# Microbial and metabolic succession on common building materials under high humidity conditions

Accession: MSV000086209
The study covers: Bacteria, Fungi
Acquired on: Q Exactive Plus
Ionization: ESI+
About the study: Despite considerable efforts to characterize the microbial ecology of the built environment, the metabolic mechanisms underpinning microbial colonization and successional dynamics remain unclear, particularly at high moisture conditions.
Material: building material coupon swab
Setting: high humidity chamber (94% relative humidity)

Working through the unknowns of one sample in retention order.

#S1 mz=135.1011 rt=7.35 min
ions = [(59.0498,4.7,"C3H7O+ (loss of C3H8O2)"),(69.0340,9.6,"C4H5O+ (loss of C2H10O2)"),(73.0653,100.0,"C4H9O+ (loss of C2H6O2)"),(89.0600,23.3,"C4H9O2+ (loss of C2H6O)"),(107.0490,4.4)]
Result: [M+H]+ of C6H14O3, probably 2-(2-Ethoxyethoxy)ethanol, CCOCCOCCO. Class: Organooxygen compounds. Confidence 0.80.
Possible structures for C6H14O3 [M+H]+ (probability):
- 80% 2-(2-Ethoxyethoxy)ethanol, CCOCCOCCO
- 20% other

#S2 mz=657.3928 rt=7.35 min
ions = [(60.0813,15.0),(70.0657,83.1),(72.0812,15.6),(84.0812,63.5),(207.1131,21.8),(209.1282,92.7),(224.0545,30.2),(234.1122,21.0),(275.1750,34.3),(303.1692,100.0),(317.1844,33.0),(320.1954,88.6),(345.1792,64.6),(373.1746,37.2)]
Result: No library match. Ranked ion formulas (unconfirmed): C33H57N2O11+, score 0.18. Fragments with one fitting formula: 84.0812 C5H10N+, 72.0812 C4H10N+, 70.0657 C4H8N+, 60.0813 C3H10N+. Possible markers: 84.0812 (lysine or pipecolate immonium), 70.0657 (proline immonium).

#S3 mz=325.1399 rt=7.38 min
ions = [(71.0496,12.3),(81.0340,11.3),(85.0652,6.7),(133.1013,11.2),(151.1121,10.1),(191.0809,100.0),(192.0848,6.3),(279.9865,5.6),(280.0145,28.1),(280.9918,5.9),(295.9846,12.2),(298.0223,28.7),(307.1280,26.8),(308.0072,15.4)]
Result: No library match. Ranked ion formulas (unconfirmed): C15H21N2O6+, score 0.16. Fragments with one fitting formula: 151.1121 C10H15O+, 133.1013 C10H13+, 85.0652 C5H9O+, 81.0340 C5H5O+, 71.0496 C4H7O+.

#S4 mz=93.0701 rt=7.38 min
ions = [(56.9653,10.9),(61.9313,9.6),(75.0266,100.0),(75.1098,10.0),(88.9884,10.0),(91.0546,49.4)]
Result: The ion is C7H9+. Much of the strong signal is not assigned to this ion.

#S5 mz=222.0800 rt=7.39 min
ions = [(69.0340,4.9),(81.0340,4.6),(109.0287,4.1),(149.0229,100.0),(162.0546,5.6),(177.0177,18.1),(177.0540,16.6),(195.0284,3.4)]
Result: Reads as metal adduct ion. Confidence 0.58.

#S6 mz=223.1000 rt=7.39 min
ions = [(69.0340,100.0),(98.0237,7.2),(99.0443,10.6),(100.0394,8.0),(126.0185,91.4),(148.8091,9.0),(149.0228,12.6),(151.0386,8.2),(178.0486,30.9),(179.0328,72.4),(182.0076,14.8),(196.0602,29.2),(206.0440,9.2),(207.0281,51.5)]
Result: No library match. Formula: undetermined.

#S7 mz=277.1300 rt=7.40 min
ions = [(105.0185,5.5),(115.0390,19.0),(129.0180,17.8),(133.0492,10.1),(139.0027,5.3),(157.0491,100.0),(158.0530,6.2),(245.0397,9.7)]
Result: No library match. Formula: undetermined. Fragments with one fitting formula: 115.0390 C5H7O3+, 105.0185 C3H5O4+.

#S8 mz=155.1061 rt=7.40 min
ions = [(67.0548,39.1,"C5H7+ (loss of C4H8O2)"),(72.9377,41.3),(81.0705,35.1,"C6H9+ (loss of C3H6O2)"),(90.9480,10.8),(93.0702,20.9,"C7H9+ (loss of C2H6O2)"),(95.0495,20.7,"C6H7O+ (loss of C3H8O)"),(95.0859,67.9,"C7H11+ (loss of C2H4O2)"),(98.9847,10.7),(109.0649,22.0,"C7H9O+ (loss of C2H6O)"),(109.1013,100.0,"C8H13+ (loss of CH2O2)"),(113.9638,99.4),(119.0855,11.3,"C9H11+ (loss of 2 H2O)"),(137.0961,27.0,"C9H13O+ (loss of H2O)"),(155.1069,25.8,"C9H15O2+ precursor")]
Result: Ion C9H15O2+, likely [M+H]+ of C9H14O2; structure open. Confidence 0.81.

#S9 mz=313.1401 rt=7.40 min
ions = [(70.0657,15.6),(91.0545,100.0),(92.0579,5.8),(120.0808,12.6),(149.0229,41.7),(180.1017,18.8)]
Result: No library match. Formula: undetermined. Fragments with one fitting formula: 120.0808 C8H10N+, 91.0545 C7H7+, 70.0657 C4H8N+. Possible markers: 91.0545 (benzyl or tropylium), 70.0657 (proline immonium).

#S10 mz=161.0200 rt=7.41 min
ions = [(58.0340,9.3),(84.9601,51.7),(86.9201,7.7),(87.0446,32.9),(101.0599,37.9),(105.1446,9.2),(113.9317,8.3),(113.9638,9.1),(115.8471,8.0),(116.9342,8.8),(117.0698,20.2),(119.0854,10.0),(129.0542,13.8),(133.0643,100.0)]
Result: Best ion formula, uncertain: C7H6NaO3+. This ion alone may not settle the call. Much of the strong signal is not assigned to this ion.

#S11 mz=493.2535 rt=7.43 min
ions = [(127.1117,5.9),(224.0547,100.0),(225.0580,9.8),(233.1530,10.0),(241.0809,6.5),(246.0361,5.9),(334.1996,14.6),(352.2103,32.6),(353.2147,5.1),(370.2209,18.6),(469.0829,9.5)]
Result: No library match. Ranked ion formulas (unconfirmed): C25H37N2O8+, score 0.23. Fragments with one fitting formula: 127.1117 C8H15O+.

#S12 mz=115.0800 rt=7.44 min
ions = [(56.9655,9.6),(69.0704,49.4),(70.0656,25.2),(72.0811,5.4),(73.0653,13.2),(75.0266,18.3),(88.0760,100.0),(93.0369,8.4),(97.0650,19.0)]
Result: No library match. Formula: undetermined.

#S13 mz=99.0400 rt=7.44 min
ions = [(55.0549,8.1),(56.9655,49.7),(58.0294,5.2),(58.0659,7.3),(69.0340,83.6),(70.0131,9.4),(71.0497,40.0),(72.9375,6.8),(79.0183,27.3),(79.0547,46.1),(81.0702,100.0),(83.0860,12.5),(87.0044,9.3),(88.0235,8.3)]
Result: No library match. Formula: undetermined.

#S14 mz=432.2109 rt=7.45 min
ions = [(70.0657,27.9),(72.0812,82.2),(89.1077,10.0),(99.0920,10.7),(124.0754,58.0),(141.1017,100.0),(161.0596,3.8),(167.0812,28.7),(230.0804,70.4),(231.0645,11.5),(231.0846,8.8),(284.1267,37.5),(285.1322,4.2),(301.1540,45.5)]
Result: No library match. Ranked ion formulas (unconfirmed): C22H30N3O6+, score 0.36. Fragments with one fitting formula: 99.0920 C5H11N2+, 89.1077 C4H13N2+, 72.0812 C4H10N+, 70.0657 C4H8N+. Possible markers: 70.0657 (proline immonium).

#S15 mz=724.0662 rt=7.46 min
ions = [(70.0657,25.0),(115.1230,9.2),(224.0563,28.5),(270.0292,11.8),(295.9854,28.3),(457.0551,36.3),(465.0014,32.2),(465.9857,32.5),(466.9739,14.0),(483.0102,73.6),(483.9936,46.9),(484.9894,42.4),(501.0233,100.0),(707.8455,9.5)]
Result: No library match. Formula: undetermined. Fragments with one fitting formula: 115.1230 C6H15N2+, 70.0657 C4H8N+. Possible markers: 70.0657 (proline immonium).

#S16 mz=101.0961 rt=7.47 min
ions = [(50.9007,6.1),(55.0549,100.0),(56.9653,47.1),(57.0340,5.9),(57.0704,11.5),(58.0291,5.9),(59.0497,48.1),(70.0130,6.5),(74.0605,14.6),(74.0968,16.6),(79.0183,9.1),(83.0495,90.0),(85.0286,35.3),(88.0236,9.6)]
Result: The ion is C6H13O+. A better scan would help confirm this.

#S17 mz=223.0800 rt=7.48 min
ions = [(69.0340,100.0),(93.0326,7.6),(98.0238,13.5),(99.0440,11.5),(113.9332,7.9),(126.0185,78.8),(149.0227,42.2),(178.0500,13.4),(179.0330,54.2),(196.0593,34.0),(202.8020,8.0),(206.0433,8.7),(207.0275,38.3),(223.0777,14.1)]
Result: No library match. Formula: undetermined. Fragments with one fitting formula: 126.0185 C5H4NO3+, 99.0440 C5H7O2+, 98.0238 C4H4NO2+, 69.0340 C4H5O+.

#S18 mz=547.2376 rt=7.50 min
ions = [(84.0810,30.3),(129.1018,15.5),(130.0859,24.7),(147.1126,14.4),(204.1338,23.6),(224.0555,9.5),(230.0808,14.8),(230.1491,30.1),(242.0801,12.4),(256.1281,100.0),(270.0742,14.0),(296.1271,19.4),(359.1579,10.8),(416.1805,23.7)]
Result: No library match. Formula: undetermined. Fragments with one fitting formula: 147.1126 C6H15N2O2+, 84.0810 C5H10N+. Possible markers: 84.0810 (lysine or pipecolate immonium).

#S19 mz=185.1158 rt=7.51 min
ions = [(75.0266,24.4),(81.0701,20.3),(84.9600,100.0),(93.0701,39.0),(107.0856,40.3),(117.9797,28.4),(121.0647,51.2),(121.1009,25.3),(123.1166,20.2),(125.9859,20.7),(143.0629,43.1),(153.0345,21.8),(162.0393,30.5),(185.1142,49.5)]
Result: The ion is C10H17O3+. A better scan would help confirm this.

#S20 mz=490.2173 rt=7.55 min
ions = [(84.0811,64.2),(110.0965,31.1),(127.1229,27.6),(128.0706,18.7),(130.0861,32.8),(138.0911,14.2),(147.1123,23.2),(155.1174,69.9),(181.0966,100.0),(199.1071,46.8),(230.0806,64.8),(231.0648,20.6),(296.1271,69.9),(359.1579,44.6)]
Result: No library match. Formula: undetermined. Fragments with one fitting formula: 147.1123 C6H15N2O2+, 128.0706 C6H10NO2+, 127.1229 C7H15N2+, 110.0965 C7H12N+, 84.0811 C5H10N+. Possible markers: 84.0811 (lysine or pipecolate immonium).

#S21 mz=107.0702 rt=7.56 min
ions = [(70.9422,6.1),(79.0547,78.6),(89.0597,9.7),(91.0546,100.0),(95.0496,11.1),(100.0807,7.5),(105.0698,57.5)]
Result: The ion is C4H11O3+. A better scan would help confirm this. Much of the strong signal is not assigned to this ion.

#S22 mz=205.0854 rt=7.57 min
ions = [(57.0705,4.7,"C4H9+"),(81.0702,3.1),(87.0443,23.2,"C4H7O2+"),(101.0600,4.7,"C5H9O2+"),(109.1014,4.8),(111.0442,3.6),(121.1009,3.6),(149.0229,100.0,"C8H5O3+ (loss of C4H8)"),(150.0263,3.8),(163.9402,4.5)]
Result: [M+H-H2O]+ of C12H14O4; best candidate, uncertain: Monobutyl phthalate, CCCCOC(=O)c1ccccc1C(=O)O. Confidence 0.65.
Possible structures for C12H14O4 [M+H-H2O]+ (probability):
- 65% Monobutyl phthalate, CCCCOC(=O)c1ccccc1C(=O)O
- 35% other

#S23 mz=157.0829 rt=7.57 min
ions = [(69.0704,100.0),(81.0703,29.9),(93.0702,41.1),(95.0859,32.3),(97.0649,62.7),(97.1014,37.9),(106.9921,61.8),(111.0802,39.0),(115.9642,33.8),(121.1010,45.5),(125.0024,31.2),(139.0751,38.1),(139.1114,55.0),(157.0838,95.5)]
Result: The ion is C6H14NaO3+. This ion alone may not settle the call. Much of the strong signal is not assigned to this ion.

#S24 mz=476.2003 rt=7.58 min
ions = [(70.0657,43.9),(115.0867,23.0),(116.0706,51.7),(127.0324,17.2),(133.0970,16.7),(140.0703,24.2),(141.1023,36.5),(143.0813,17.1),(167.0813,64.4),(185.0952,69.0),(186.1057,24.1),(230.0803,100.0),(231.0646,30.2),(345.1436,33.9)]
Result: Reads as siloxane background ion. A better scan would help confirm this. Confidence 0.84.

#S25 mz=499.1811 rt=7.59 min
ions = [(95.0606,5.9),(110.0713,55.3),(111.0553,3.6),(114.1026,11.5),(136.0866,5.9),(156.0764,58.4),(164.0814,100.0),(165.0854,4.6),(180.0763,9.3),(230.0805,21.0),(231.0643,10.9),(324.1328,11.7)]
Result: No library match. Ranked ion formulas (unconfirmed): C24H27N4O8+, score 0.09. Fragments with one fitting formula: 156.0764 C6H10N3O2+, 136.0866 C7H10N3+, 114.1026 C5H12N3+, 95.0606 C5H7N2+.

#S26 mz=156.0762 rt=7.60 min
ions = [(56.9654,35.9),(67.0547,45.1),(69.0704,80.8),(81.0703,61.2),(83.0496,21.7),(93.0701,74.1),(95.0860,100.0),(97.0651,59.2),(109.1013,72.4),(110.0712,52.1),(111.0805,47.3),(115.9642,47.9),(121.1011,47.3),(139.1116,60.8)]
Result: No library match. Formula: undetermined. Neutral losses: CH2O2 to 110.0712. Fragments with one fitting formula: 111.0805 C7H11O+, 110.0712 C5H8N3+, 83.0496 C5H7O+. Possible markers: 110.0712 (histidine immonium).

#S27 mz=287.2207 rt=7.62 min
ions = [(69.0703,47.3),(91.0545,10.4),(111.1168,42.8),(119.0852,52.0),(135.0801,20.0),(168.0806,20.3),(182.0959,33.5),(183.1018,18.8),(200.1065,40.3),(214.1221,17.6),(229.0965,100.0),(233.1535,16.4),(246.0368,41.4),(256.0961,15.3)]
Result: Best ion formula, uncertain: C16H31O4+. Much of the strong signal is not assigned to this ion.

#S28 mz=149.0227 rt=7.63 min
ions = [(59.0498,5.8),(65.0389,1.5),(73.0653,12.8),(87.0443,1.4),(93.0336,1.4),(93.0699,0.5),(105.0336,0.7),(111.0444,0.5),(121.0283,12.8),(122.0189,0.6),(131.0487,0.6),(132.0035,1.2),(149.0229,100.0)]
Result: The ion is C8H5O3+. A better scan would help confirm this.

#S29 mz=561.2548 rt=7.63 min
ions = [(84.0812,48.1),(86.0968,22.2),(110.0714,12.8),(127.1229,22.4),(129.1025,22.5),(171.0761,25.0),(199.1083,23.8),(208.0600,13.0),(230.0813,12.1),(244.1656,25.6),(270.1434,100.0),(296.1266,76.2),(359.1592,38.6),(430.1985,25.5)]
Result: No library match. Formula: undetermined. Fragments with one fitting formula: 171.0761 C7H11N2O3+, 129.1025 C6H13N2O+, 127.1229 C7H15N2+, 86.0968 C5H12N+, 84.0812 C5H10N+. Possible markers: 86.0968 (leucine or isoleucine immonium), 84.0812 (lysine or pipecolate immonium).
